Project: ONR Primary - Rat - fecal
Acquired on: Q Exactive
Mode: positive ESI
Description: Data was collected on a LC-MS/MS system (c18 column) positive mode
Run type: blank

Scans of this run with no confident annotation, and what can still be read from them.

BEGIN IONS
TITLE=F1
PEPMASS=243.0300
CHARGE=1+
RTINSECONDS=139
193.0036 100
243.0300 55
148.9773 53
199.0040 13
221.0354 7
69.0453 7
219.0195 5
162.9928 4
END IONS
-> Reads as metal adduct ion.

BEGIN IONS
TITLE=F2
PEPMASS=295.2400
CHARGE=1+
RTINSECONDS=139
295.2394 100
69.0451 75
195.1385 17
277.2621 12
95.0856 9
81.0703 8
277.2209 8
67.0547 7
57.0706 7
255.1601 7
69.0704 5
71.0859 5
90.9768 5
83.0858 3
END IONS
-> By mass alone: 95.0856 C7H11+, 81.0703 C6H9+, 71.0859 C5H11+, 69.0704 C5H9+, 69.0451 C3H5N2+, 67.0547 C5H7+, 57.0706 C4H9+. Formula: undetermined. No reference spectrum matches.

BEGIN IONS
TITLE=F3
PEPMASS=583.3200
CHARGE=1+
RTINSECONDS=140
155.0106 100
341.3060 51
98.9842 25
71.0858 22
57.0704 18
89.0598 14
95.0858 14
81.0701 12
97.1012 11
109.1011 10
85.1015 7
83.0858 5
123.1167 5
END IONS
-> By mass alone: 109.1011 C8H13+, 97.1012 C7H13+, 95.0858 C7H11+, 89.0598 C4H9O2+, 85.1015 C6H13+, 83.0858 C6H11+, 81.0701 C6H9+, 71.0858 C5H11+, 57.0704 C4H9+. Formula: undetermined. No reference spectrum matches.

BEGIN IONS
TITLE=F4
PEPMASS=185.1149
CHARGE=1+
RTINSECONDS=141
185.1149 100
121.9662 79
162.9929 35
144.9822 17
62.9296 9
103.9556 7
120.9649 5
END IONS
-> Reads as inorganic or metal-containing ion.

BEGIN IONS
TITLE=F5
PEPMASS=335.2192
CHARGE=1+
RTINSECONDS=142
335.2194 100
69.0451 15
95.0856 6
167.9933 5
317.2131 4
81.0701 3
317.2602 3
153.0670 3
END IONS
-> Tentative composition C18H32NaO4+. This spectrum alone may not be enough to confirm it.

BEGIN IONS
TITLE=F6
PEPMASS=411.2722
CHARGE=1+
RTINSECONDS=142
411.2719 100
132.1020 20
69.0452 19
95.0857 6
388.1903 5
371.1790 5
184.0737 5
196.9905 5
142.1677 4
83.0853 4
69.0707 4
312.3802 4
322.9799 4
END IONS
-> By mass alone: 132.1020 C6H14NO2+, 95.0857 C7H11+, 83.0853 C6H11+, 69.0707 C5H9+, 69.0452 C3H5N2+. Formula: undetermined. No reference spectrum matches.

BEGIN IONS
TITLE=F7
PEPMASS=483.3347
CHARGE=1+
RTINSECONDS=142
89.0598 100
133.0861 74
239.1490 46 C10H23O6+
104.1072 40
71.0858 27 C5H11+
57.0704 25 C4H9+
297.1367 21 C12H25O6S+
85.1013 20 C6H13+
177.1129 14
121.0321 7 C4H9O2S+
101.0598 7 C5H9O2+
95.0856 5 C7H11+
77.0058 5 C2H5OS+
341.3062 5 C21H41O3+
END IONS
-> Tentative composition C24H51O7S+.

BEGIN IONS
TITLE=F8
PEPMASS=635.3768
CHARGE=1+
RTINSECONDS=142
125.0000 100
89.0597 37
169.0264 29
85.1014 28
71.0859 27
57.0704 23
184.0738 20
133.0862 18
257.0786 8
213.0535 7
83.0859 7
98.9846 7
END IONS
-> By mass alone: 133.0862 C6H13O3+, 89.0597 C4H9O2+, 85.1014 C6H13+, 83.0859 C6H11+, 71.0859 C5H11+, 57.0704 C4H9+. Tentative formulas, best first: C33H56NaO10+ (92% of fragment height). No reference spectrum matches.
